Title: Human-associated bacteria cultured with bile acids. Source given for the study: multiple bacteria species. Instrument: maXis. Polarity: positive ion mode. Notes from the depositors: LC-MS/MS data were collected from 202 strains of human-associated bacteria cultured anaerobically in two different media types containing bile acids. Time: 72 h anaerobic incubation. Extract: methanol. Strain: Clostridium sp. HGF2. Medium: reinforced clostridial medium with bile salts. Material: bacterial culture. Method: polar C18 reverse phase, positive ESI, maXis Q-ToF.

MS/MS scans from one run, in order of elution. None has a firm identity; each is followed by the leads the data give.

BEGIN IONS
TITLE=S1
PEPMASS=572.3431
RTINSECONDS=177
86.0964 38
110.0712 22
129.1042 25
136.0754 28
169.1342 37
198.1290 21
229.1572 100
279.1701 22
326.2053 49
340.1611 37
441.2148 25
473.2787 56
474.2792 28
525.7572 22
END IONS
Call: Ion formula probably C30H46N5O6+. This scan alone may not settle the call.
Peaks: 441.2148 C23H29N4O5+ | 340.1611 C14H22N5O5+ | 326.2053 C11H28N5O6+ | 279.1701 C15H23N2O3+ | 229.1572 C14H19N3+• | 169.1342 C9H17N2O+ | 136.0754 C8H10NO+ | 110.0712 C5H8N3+ | 86.0964 C5H12N+

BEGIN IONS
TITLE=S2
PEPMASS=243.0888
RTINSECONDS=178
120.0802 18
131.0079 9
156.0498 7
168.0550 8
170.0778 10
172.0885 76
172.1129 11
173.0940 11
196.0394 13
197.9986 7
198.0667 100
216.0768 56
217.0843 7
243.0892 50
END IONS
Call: Tentatively lumichrome, Cc1cc2nc3[nH]c(=O)[nH]c(=O)c3nc2cc1C (C12H10N4O2, [M+H]+). Class: Pteridines and derivatives. This scan alone may not settle the call.
Possible structures for C12H10N4O2 [M+H]+ (probability): lumichrome, Cc1cc2nc3[nH]c(=O)[nH]c(=O)c3nc2cc1C: 0.52 | something else: 0.48
Peaks: 243.0892 C12H11N4O2+ (precursor) | 216.0768 C11H10N3O2+ | 198.0667 C11H8N3O+ | 168.0550 C10H6N3+

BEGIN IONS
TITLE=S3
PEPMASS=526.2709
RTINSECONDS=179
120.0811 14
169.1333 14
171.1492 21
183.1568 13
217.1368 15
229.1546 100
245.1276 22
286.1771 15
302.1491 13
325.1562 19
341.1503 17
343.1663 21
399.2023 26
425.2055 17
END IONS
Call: By mass alone: 120.0811 C8H10N+. No formula scored well. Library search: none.

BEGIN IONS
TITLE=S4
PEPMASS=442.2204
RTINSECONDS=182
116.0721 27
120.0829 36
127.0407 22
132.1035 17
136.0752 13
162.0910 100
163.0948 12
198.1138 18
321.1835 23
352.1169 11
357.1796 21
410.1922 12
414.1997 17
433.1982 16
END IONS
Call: Losses from the precursor: CH4O to 410.1922. No formula scored well. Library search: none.

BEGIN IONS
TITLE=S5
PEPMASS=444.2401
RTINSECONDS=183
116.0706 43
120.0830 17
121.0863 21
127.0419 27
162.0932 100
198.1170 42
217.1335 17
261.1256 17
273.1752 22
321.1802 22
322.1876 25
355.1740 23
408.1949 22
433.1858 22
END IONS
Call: By mass alone: 121.0863 C5H13O3+, 116.0706 C5H10NO2+. No formula scored well. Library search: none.

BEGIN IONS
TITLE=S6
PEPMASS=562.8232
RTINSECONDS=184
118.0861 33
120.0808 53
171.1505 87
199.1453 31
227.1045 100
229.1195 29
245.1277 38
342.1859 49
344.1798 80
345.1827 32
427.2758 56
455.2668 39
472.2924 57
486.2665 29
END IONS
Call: By mass alone: 120.0808 C8H10N+, 118.0861 C5H12NO2+. No formula scored well. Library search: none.

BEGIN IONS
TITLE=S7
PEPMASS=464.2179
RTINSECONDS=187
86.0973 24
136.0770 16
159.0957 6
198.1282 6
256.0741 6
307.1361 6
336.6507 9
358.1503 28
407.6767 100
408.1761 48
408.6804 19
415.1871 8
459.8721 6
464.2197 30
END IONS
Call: Ion formula probably C26H30N3O5+. Much of the strong signal is not assigned to this ion.

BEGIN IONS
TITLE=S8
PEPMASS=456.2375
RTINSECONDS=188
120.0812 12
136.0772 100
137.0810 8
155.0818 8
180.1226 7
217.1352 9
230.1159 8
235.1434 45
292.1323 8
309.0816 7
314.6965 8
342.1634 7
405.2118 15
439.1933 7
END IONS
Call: By mass alone: 120.0812 C8H10N+. No formula scored well. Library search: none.

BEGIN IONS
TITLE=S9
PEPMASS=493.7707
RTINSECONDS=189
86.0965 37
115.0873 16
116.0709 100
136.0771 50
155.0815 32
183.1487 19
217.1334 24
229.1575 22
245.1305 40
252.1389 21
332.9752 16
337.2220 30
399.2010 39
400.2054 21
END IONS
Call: By mass alone: 116.0709 C5H10NO2+, 115.0873 C5H11N2O+, 86.0965 C5H12N+. No formula scored well. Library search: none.

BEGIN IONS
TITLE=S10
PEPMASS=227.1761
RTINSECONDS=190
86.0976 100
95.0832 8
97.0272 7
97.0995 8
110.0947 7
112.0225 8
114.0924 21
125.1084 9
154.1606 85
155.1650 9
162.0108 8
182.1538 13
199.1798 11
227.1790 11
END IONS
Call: Ion formula C12H23N2O2+; adduct and structure open.

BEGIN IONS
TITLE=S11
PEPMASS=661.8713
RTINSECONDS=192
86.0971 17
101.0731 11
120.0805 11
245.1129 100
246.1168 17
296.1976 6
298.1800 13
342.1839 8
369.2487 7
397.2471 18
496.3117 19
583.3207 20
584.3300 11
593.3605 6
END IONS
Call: By mass alone: 120.0805 C8H10N+, 86.0971 C5H12N+. No formula scored well. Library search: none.

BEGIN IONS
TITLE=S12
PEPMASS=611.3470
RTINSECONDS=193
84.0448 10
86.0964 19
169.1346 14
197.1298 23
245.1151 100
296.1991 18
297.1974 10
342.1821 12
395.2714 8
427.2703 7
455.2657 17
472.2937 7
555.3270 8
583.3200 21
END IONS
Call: By mass alone: 86.0964 C5H12N+, 84.0448 C4H6NO+. No formula scored well. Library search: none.

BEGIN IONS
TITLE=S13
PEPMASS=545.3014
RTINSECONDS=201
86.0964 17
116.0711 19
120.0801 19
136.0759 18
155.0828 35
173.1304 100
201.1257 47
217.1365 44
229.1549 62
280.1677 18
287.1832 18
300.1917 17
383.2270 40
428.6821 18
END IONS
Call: By mass alone: 136.0759 C8H10NO+, 120.0801 C8H10N+, 116.0711 C5H10NO2+, 86.0964 C5H12N+. No formula scored well. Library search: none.

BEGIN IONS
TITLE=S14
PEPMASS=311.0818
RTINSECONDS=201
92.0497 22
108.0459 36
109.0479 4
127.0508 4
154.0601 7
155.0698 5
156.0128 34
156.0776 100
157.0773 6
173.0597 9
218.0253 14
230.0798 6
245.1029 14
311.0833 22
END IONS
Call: Likely Sulfadimethoxine, COc1cc(NS(=O)(=O)c2ccc(N)cc2)nc(OC)n1 (C12H14N4O4S, [M+H]+). Class: Benzene and substituted derivatives.
Possible structures for C12H14N4O4S [M+H]+ (probability): Sulfadimethoxine, COc1cc(NS(=O)(=O)c2ccc(N)cc2)nc(OC)n1: 0.77 | sulphamoprine, COc1cc(OC)nc(NS(=O)(=O)c2ccc(N)cc2)n1: 0.09 | Sulfadoxine, COc1ncnc(NS(=O)(=O)c2ccc(N)cc2)c1OC: 0.05 | something else: 0.09
Peaks: 311.0833 C12H15N4O4S+ (precursor) | 245.1029 C12H13N4O2+ | 218.0253 C9H6N4OS+• | 156.0776 C6H10N3O2+ | 155.0698 C8H11O3+ | 154.0601 C6H8N3O2+ | 127.0508 C5H7N2O2+ | 92.0497 C6H6N+

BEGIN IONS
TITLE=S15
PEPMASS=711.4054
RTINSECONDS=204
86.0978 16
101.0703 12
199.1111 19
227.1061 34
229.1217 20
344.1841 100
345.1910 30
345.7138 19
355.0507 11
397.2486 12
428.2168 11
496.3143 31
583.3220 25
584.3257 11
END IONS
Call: By mass alone: 101.0703 C4H9N2O+. No formula scored well. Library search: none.
